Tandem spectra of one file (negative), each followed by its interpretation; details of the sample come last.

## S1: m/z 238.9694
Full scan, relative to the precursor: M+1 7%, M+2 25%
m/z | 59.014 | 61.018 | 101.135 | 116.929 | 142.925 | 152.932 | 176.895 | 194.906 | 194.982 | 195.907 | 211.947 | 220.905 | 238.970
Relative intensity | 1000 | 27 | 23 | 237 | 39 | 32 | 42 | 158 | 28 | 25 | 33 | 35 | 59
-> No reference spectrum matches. Ranked ion formulas (unconfirmed): C6H7O6S2-, score 0.36. Retention time: 7.7 min. Collision energy 40.

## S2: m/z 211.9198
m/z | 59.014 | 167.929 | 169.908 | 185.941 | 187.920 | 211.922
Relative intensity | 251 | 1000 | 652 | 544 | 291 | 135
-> Likely inorganic or metal-containing ion. Retention time: 7.8 min. Collision energy 40.

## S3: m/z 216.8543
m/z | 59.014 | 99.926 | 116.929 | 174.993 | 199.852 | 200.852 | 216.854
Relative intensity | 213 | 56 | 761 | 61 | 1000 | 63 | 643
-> Likely inorganic or metal-containing ion. Retention time: 7.8 min. Collision energy 40.

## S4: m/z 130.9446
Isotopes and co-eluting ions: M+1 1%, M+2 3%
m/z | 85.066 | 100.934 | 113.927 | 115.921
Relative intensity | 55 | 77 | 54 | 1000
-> Likely inorganic or metal-containing ion. Retention time: 7.8 min. Collision energy 40.

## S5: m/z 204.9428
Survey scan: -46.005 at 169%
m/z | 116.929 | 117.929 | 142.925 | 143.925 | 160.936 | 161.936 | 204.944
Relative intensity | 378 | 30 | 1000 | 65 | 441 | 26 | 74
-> Likely inorganic or metal-containing ion. Retention time: 7.8 min. Collision energy 40.

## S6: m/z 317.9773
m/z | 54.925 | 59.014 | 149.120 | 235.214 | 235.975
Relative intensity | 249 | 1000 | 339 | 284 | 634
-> Probably not a sample metabolite as such: salt cluster ion, C6H11NO8PNaK-. A better scan would help confirm this. Retention time: 7.8 min. Collision energy 40.

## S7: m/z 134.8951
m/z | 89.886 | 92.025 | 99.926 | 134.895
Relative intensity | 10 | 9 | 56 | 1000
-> Likely inorganic or metal-containing ion. A better scan would help confirm this. Retention time: 7.8 min. Collision energy 40.

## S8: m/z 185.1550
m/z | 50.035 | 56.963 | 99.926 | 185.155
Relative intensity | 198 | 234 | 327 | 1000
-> Ion formula C11H21O2-; adduct and structure open. The spectrum may be mixed. Retention time: 7.8 min. Collision energy 40.

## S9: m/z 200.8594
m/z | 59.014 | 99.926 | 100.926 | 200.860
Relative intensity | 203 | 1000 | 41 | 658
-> Likely inorganic or metal-containing ion. A better scan would help confirm this. Retention time: 7.8 min. Collision energy 40.

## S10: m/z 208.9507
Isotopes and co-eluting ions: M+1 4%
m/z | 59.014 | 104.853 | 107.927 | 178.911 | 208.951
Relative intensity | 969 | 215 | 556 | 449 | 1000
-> Likely inorganic or metal-containing ion. A better scan would help confirm this. Retention time: 7.9 min. Collision energy 40.

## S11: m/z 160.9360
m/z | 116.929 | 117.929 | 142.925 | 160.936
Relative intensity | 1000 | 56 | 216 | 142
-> Likely inorganic or metal-containing ion. Retention time: 7.9 min. Collision energy 40.

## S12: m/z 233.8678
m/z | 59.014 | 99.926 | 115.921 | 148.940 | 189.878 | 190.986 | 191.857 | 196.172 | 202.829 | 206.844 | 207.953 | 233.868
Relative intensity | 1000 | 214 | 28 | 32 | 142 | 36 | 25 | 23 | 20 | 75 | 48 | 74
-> Likely inorganic or metal-containing ion. Retention time: 7.9 min. Collision energy 40.

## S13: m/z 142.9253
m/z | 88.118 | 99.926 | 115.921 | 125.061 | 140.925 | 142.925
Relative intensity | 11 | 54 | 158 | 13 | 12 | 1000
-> Ion formula probably C3BrN2-. A better scan would help confirm this. Retention time: 7.9 min. Collision energy 40.

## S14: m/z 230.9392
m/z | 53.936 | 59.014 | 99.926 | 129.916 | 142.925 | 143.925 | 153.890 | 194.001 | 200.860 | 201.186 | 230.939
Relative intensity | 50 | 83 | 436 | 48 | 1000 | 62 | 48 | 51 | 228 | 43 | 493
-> Likely inorganic or metal-containing ion. The spectrum may be mixed. Retention time: 7.9 min. Collision energy 40.

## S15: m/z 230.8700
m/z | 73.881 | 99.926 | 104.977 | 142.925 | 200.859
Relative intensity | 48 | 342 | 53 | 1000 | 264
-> Likely inorganic or metal-containing ion. Retention time: 7.9 min. Collision energy 40.

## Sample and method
Organism: Mus musculus
Acquired on: Thermo Q Exactive HF hybrid Orbitrap
Genotype: FMR1 knockout
Material: anterior cingulate cortex
Run details: treatment: KO; sample source: Anterior Cingulate Cortex; chromatography: Reversed phase; Thermo Hypersil GOLD aQ (100 x 2.1mm,1.9um)
Dataset: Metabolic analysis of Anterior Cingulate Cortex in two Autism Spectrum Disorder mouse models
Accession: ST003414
